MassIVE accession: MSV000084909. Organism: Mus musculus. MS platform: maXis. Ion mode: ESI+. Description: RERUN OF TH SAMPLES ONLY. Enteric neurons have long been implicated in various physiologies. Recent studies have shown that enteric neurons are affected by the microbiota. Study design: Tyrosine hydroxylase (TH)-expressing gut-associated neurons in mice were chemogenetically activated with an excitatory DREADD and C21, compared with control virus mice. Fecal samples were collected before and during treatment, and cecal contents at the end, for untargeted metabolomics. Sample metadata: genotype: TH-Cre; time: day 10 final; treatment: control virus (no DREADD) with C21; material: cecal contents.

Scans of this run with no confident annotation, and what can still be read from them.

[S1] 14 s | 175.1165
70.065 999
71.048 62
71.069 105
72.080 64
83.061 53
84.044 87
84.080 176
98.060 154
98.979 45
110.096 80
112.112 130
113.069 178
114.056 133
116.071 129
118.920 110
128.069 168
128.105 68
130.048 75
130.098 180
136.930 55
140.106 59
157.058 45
The ion is C6H15N4O2+. A better scan would help confirm this. (p = 0.97).
Possible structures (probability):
- Arginine, NC(N)=NCCCC(N)C(=O)O as [M+H]+ 0.36
- 2-amino-5-(iminomethylideneamino)pentanoic acid, N=C=NCCCC(N)C(=O)O as [M+NH4]+ 0.04
- none of these 0.60
Annotated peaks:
- 98.060: C5H8NO+ (loss of CH7N3O)
- 84.080: C5H10N+ (loss of CH5N3O2)
- 84.044: C4H6NO+ (loss of C2H9N3O)
- 83.061: C4H7N2+ (loss of C2H8N2O2)
- 72.080: C4H10N+ (loss of C2H5N3O2)
- 70.065: C4H8N+ (loss of C2H7N3O2)

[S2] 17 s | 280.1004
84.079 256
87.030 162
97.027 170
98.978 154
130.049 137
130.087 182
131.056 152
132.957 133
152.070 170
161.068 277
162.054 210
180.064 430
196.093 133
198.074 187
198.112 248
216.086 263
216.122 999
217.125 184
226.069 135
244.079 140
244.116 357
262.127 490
C10H18NO8+; most likely C10H17NO8 as [M+H]+. No structure assigned.

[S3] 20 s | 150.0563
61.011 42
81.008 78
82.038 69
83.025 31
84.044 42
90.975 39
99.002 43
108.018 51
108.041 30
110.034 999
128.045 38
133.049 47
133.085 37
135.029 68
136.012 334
Ion formula probably C5H12NO2S+. Some main peaks are unassigned, so the spectrum may be mixed.

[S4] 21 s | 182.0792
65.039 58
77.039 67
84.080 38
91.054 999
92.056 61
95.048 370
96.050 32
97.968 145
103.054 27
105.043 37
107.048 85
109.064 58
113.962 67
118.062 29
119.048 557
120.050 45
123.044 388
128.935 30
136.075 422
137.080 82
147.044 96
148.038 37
Likely Tyrosine, NC(Cc1ccc(O)cc1)C(=O)O (C9H11NO3, [M+H]+). Likely class: Carboxylic acids and derivatives. (p = 0.88).
Possible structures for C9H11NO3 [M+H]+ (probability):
- Tyrosine, NC(Cc1ccc(O)cc1)C(=O)O 0.88
- none of these 0.12
Annotated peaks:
- 147.044: C9H7O2+ (loss of H2O + NH3)
- 136.075: C8H10NO+ tyrosine immonium
- 123.044: C7H7O2+ (loss of C2H5NO)
- 119.048: C8H7O+ (loss of CH5NO2)
- 109.064: C7H9O+ (piece *Cc1ccc(O)cc1)
- 107.048: C7H7O+ hydroxybenzyl
- 95.048: C6H7O+ (piece *c1ccc(O)cc1)
- 91.054: C7H7+ benzyl/tropylium
- 77.039: C6H5+ phenyl
- 65.039: C5H5+ (loss of C4H7NO3)

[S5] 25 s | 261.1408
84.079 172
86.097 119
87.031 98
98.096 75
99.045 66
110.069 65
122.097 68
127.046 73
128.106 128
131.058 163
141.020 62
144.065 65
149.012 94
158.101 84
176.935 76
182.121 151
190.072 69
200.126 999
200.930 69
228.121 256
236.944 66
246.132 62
Fragments with one fitting formula: 98.096 C6H12N+. No formula scored well. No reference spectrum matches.

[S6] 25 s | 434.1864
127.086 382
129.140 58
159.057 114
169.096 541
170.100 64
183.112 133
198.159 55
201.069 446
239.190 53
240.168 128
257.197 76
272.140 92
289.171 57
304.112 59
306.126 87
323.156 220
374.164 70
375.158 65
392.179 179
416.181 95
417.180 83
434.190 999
Neutral losses: C2H2O to 392.179. Fragments with one fitting formula: 127.086 C6H11N2O+. Tentative formulas, best first: C25H28N3O2S+ (score 0.16, explains 77%). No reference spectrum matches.

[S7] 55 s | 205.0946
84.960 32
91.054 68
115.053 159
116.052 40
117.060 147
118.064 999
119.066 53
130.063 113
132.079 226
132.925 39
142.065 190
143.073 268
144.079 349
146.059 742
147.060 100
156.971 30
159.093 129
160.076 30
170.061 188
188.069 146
Likely Tryptophan, NC(Cc1c[nH]c2ccccc12)C(=O)O (C11H12N2O2, [M+H]+). Likely class: Indoles and derivatives. (p = 0.72).
Possible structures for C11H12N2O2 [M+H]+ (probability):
- Tryptophan, NC(Cc1c[nH]c2ccccc12)C(=O)O 0.72
- none of these 0.28
Annotated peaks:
- 188.069: C11H10NO2+ (loss of NH3)
- 146.059: C9H8NO+ (loss of C2H5NO)
- 144.079: C10H10N+ (loss of CH3NO2)
- 143.073: C10H9N+•
- 142.065: C10H8N+ (loss of CH5NO2)
- 132.079: C9H10N+ (piece *Cc1c[nH]c2ccccc12)
- 118.064: C8H8N+ (piece *c1c[nH]c2ccccc12)
- 115.053: C9H7+ (loss of C2H6N2O2)
- 91.054: C7H7+ (loss of C4H6N2O2)

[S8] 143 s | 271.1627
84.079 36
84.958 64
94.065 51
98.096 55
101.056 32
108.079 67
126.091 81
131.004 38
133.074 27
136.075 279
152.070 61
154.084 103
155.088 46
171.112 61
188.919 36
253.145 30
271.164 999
C13H23N2O4+; most likely C13H22N2O4 as [M+H]+. No structure assigned. A better scan would help confirm this. (p = 0.73).
Annotated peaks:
- 271.164: precursor
- 171.112: C8H15N2O2+ (loss of C5H8O2)
- 152.070: C8H10NO2+ (loss of C5H13NO2)
- 136.075: C8H10NO+ (loss of C5H13NO3)
- 133.074: C8H9N2+ (loss of C5H14O4)
- 126.091: C7H12NO+ (loss of C6H11NO3)
- 108.079: C7H10N+ (loss of C6H13NO4)
- 98.096: C6H12N+ (loss of C7H11NO4)
- 94.065: C6H8N+ (loss of C7H15NO4)

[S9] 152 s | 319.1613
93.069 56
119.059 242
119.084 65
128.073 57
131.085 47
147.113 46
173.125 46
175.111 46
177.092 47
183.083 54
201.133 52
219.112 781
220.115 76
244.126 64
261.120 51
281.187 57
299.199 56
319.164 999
Ion formula probably C17H23N2O4+. A better scan would help confirm this. (p = 0.70).
Annotated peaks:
- 319.164: precursor
- 219.112: C12H15N2O2+ (loss of C5H8O2)
- 175.111: C12H15O+ (loss of C5H8N2O3)
- 131.085: C10H11+ (loss of C7H12N2O4)
- 119.084: C9H11+
- 119.059: C7H7N2+
- 93.069: C7H9+

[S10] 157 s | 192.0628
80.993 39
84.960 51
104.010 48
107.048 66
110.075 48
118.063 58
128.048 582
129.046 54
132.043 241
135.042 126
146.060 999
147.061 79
Likely (2-oxo-2,3-dihydro-1H-indol-3-yl)acetic acid, O=C(O)CC1C(O)=Nc2ccccc21 (C10H9NO3, [M+H]+). Likely class: Indoles and derivatives. (p = 0.87).
Possible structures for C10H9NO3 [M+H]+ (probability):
- (2-oxo-2,3-dihydro-1H-indol-3-yl)acetic acid, O=C(O)CC1C(O)=Nc2ccccc21 0.87
- none of these 0.13
Annotated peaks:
- 146.060: C9H8NO+ (loss of CH2O2)
- 135.042: C8H7O2+ (loss of C2H3NO)
- 132.043: C8H6NO+ (piece *C1C(O)=Nc2ccccc21)
- 128.048: C9H6N+ (loss of CH2O2 + H2O)
- 118.063: C8H8N+ (loss of C2H2O3)
- 107.048: C7H7O+ (loss of C3H3NO2)

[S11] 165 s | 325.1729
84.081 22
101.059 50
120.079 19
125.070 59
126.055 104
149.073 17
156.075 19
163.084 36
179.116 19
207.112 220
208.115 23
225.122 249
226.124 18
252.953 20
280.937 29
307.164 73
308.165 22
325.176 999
C16H25N2O5+; most likely C16H24N2O5 as [M+H]+. No structure assigned. A better scan would help confirm this. (p = 0.73).
Annotated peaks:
- 325.176: precursor
- 307.164: C16H23N2O4+ (loss of H2O)
- 225.122: C11H17N2O3+ (loss of C5H8O2)
- 207.112: C11H15N2O2+ (loss of C5H10O3)
- 179.116: C10H15N2O+ (loss of C6H10O4)
- 126.055: C6H8NO2+ (loss of C10H17NO3)
- 125.070: C6H9N2O+
- 101.059: C5H9O2+
- 84.081: C5H10N+

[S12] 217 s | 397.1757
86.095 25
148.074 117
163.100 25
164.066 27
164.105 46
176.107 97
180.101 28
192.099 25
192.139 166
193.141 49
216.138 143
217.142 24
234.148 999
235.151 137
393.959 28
Ion formula probably C19H29N2O5S+. Likely class: Carboxylic acids and derivatives. (p = 0.81).
Annotated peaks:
- 234.148: C14H20NO2+ (loss of C5H9NO3S)
- 216.138: C14H18NO+ (loss of C5H11NO4S)
- 176.107: C11H14NO+
- 148.074: C9H10NO+

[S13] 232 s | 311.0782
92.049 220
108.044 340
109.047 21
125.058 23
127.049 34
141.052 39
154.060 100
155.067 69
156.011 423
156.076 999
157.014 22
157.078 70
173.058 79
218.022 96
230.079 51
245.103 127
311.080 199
Likely Sulfadimethoxine, COc1cc(NS(=O)(=O)c2ccc(N)cc2)nc(OC)n1 (C12H14N4O4S, [M+H]+). Likely class: Benzene and substituted derivatives. (p = 0.79).
Possible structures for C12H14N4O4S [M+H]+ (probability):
- Sulfadimethoxine, COc1cc(NS(=O)(=O)c2ccc(N)cc2)nc(OC)n1 0.79
- sulphamoprine, COc1cc(OC)nc(NS(=O)(=O)c2ccc(N)cc2)n1 0.09
- Sulfadoxine, COc1ncnc(NS(=O)(=O)c2ccc(N)cc2)c1OC 0.05
- none of these 0.07
Annotated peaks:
- 311.080: precursor
- 245.103: C12H13N4O2+ (loss of H2O2S)
- 218.022: C6H8N3O4S+ (piece *S(=O)(=O)Nc1cc(OC)nc(OC)n1)
- 156.076: C6H10N3O2+ (piece *Nc1cc(OC)nc(OC)n1)
- 156.011: C6H6NO2S+ (piece *S(=O)(=O)c1ccc(N)cc1)
- 154.060: C6H8N3O2+ (piece *Nc1cc(OC)nc(OC)n1)
- 108.044: C6H6NO+
- 92.049: C6H6N+ (piece *c1ccc(N)cc1)

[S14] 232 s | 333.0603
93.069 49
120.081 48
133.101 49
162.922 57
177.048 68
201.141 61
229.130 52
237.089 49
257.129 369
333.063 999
The ion is C12H14N4NaO4S+. Another ion of the same compound would help confirm this.

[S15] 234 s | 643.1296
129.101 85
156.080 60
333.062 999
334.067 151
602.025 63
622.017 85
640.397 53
Ion formula probably C24H28N8NaO8S2+. (p = 0.79).
Annotated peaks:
- 129.101: C6H13N2O+

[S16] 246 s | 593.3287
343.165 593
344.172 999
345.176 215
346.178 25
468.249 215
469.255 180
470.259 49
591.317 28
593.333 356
C33H45N4O6+; most likely C33H44N4O6 as [M+H]+. No structure assigned. (p = 0.74).
Possible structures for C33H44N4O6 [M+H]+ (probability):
- CCC1=C(C)C(Cc2[nH]c(C=C3N=C(CC4NC(=O)C(C)C4CC)C(C)=C3CCC(=O)O)c(CCC(=O)O)c2C)NC1=O (in silico) 0.16
- none of these 0.84
Annotated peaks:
- 593.333: precursor
- 469.255: C28H37O6+ (loss of C5H8N4)
- 344.172: C22H22N3O+
- 343.165: C22H21N3O+•

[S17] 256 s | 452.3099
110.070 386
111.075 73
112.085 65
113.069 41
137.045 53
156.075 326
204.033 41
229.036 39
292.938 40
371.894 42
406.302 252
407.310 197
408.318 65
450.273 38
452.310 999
C24H42N3O5+; most likely C24H41N3O5 as [M+H]+. No structure assigned. A better scan would help confirm this. (p = 0.72).
Possible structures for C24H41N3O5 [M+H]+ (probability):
- O=C(O)CCCCCCCCCCCCCCCCC(=O)NC(Cc1cnc[nH]1)C(=O)O (in silico) 0.09
- O=C(CCCCCCCC1OC1CCCCCCCCO)NC(Cc1cnc[nH]1)C(=O)O (in silico) 0.05
- none of these 0.86
Annotated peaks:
- 452.310: precursor
- 408.318: C23H42N3O3+ (loss of CO2)
- 407.310: C23H41N3O3+•
- 406.302: C23H40N3O3+ (loss of CH2O2)
- 156.075: C6H10N3O2+

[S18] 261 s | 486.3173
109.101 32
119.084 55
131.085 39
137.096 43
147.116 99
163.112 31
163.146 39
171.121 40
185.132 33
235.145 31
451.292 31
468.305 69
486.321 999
Ion formula probably C29H44NO5+. (p = 0.73).
Annotated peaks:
- 486.321: precursor
- 185.132: C14H17+
- 147.116: C11H15+
- 137.096: C9H13O+
- 131.085: C10H11+
- 119.084: C9H11+
- 109.101: C8H13+

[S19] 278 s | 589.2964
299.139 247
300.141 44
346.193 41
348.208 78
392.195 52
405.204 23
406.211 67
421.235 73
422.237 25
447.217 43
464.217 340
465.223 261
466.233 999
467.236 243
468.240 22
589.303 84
C33H41N4O6+; most likely C33H40N4O6 as [M+H]+. No structure assigned. Likely class: Tetrapyrroles and derivatives. (p = 0.85).
Possible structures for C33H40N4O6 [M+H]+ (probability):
- CC=C1C(=CC2=NC(=Cc3[nH]c(CC4NC(=O)C(CC)=C4C)c(C)c3CCC(=O)O)C(CCC(=O)O)=C2C)NC(=O)C1C (in silico) 0.13
- none of these 0.87
Annotated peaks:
- 589.303: precursor
- 465.223: C28H33O6+ (loss of C5H8N4)
- 406.211: C24H28N3O3+ (loss of C9H13NO3)
- 392.195: C23H26N3O3+ (loss of C10H15NO3)
- 299.139: C20H17N3+•

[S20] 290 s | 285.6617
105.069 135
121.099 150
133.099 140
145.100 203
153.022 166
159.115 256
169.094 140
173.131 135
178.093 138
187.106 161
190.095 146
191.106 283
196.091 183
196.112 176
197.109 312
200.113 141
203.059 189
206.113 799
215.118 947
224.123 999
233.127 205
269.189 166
No formula scored well. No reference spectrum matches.

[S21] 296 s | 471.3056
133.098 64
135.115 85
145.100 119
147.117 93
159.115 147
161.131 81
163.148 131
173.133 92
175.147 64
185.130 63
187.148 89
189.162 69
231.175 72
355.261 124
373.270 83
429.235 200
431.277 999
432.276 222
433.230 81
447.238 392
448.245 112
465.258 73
Ion formula probably C29H43O5+. A better scan would help confirm this. (p = 0.83).
Annotated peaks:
- 431.277: C26H39O5+ (loss of C3H4)
- 373.270: C24H37O3+ (loss of C5H6O2)
- 355.261: C24H35O2+ (loss of C5H8O3)
- 189.162: C14H21+
- 175.147: C13H19+
- 163.148: C12H19+
- 161.131: C12H17+
- 159.115: C12H15+
- 147.117: C11H15+
- 145.100: C11H13+
- 135.115: C10H15+

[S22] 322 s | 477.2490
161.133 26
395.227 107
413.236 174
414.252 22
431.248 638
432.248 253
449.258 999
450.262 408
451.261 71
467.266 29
Neutral losses: CO to 449.258, CH2O2 + H2O to 413.236. No formula scored well. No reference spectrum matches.
